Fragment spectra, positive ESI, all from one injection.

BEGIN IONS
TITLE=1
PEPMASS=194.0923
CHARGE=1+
178.098 999
109.076 915 C6H9N2+
81.044 885 C4H5N2+
133.076 544 C8H9N2+
107.060 416 C6H7N2+
95.060 408 C5H7N2+
150.103 261 C8H12N3+
136.087 258 C7H10N3+
148.087 256 C8H10N3+
137.071 235 C7H9N2O+
119.060 222 C7H7N2+
56.049 185 C3H6N+
60.044 184 C2H6NO+
124.087 141 C6H10N3+
98.060 124 C5H8NO+
121.076 111 C7H9N2+
125.070 108 C6H9N2O+
80.049 98 C5H6N+
149.071 89 C8H9N2O+
55.054 89 C4H7+
106.065 89 C7H8N+
99.055 84 C4H7N2O+
END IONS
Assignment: Composition C9H12N3O2+; not identified further. A better scan would help confirm this. Estimated probability 0.96. RT = 43 s

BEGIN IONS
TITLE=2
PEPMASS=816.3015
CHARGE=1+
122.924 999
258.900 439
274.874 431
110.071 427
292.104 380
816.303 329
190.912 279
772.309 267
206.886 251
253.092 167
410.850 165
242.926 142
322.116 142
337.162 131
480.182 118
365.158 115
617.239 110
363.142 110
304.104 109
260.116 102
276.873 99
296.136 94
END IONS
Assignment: Mass differences fit CO2 to 772.309. Small ions: 110.071 C5H8N3+. Often a marker: 110.071 (histidine immonium); isomers are possible. No formula scored well. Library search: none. RT = 44 s

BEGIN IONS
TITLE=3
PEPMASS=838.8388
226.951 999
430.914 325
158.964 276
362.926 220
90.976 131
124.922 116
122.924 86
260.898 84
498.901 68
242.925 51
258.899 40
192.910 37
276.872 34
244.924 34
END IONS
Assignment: Probably not a sample metabolite as such: salt cluster ion, C12H12O24Na13+. Estimated probability 0.71. RT = 45 s

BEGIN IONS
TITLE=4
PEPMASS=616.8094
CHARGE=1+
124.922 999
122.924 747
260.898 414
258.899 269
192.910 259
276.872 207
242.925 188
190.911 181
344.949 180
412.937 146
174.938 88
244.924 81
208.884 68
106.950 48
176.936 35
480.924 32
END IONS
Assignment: Likely inorganic or metal-containing ion. Estimated probability 0.65. RT = 45 s

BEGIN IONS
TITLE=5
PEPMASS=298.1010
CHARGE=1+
168.029 999 C7H6NO4+
151.048 703 C5H8N2NaO2+
85.028 582 C4H5O2+
140.034 570 C6H6NO3+
169.058 362 C5H10N2NaO3+
152.032 348 C5H7NNaO3+
74.023 227 C2H4NO2+
136.062 202
84.044 150 C4H6NO+
95.060 122 C5H7N2+
114.055 102 C5H8NO2+
57.033 92 C3H5O+
123.053 85 C4H8N2NaO+
77.022 77
181.097 73 C9H13N2O2+
298.098 66 C10H17N3NaO6+ precursor
75.026 64
102.055 63 C4H8NO2+
280.090 62 C10H15N3NaO5+
107.060 57 C6H7N2+
139.039 57 C7H7O3+
81.044 48 C4H5N2+
END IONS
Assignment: Tentatively gamma-Glutamylglutamine, NC(=O)CCC(NC(=O)CCC(N)C(=O)O)C(=O)O (C10H17N3O6, [M+Na]+). Likely class: Carboxylic acids and derivatives. This ion alone may not settle the call. Estimated probability 0.68. RT = 49 s

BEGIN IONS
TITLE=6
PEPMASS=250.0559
114.055 999 C5H8NO2+
84.044 901 C4H6NO+
74.060 406 C3H8NO+
142.050 358 C6H8NO3+
130.979 336
68.049 334 C4H6N+
102.055 251 C4H8NO2+
160.060 238 C6H10NO4+
56.049 227 C3H6N+
85.048 220
98.060 189 C5H8NO+
158.045 182 C6H8NO4+
96.044 169 C5H6NO+
75.063 167
86.060 151 C4H8NO+
103.058 150
120.065 143 C4H10NO3+
87.044 140 C4H7O2+
112.039 124 C5H6NO2+
121.069 120
85.028 113 C4H5O2+
136.062 107
END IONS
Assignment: Ion formula probably C8H12NO8+. Likely class: Carboxylic acids and derivatives. Estimated probability 0.83. RT = 62 s

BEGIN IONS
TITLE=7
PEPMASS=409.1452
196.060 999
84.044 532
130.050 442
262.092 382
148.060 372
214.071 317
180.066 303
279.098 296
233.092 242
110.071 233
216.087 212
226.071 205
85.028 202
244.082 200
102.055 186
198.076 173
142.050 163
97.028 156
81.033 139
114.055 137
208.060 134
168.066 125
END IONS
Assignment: Candidate ion formulas, none certain: C15H25N2O11+ (score 0.86, explains 90%). The first would be C15H24N2O11 as [M+H]+. If C15H25N2O11+: main product ions: 279.098 C13H15N2O5+, 262.092 C10H16NO7+, 244.082 C10H14NO6+, 233.092 C12H13N2O3+, 226.071 C10H12NO5+, 216.087 C9H14NO5+, 214.071 C9H12NO5+, 208.060 C10H10NO4+, 198.076 C9H12NO4+, 196.060 C9H10NO4+, 180.066 C9H10NO3+, 168.066 C8H10NO3+, 148.060 C5H10NO4+, 142.050 C6H8NO3+, 130.050 C5H8NO3+, 114.055 C5H8NO2+, 102.055 C4H8NO2+, 97.028 C5H5O2+, 85.028 C4H5O2+, 84.044 C4H6NO+, 81.033 C5H5O+. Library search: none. RT = 66 s

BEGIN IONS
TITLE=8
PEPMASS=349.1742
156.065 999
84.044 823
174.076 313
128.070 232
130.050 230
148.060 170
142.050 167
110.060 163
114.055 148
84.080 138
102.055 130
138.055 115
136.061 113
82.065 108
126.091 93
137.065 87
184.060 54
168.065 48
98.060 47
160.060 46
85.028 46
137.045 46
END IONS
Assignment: Small ions: 174.076 C7H12NO4+, 156.065 C7H10NO3+, 148.060 C5H10NO4+, 142.050 C6H8NO3+, 138.055 C7H8NO2+, 136.061 C5H6N5+, 130.050 C5H8NO3+, 128.070 C6H10NO2+, 126.091 C7H12NO+, 114.055 C5H8NO2+, 110.060 C6H8NO+, 102.055 C4H8NO2+, 84.080 C5H10N+, 84.044 C4H6NO+, 82.065 C5H8N+. Often a marker: 84.044 (glutamate or glutamine fragment); isomers are possible. No formula scored well. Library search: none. RT = 67 s

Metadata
Organism: Amycolatopsis japonicum
Mass spectrometer: Orbitrap ID-X
Preparation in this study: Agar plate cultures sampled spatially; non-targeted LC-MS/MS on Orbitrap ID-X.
Run details: setting: agar plate
Title: Spatial Metabolomics of Amycolatopsis japonicum and different soil strain interactions
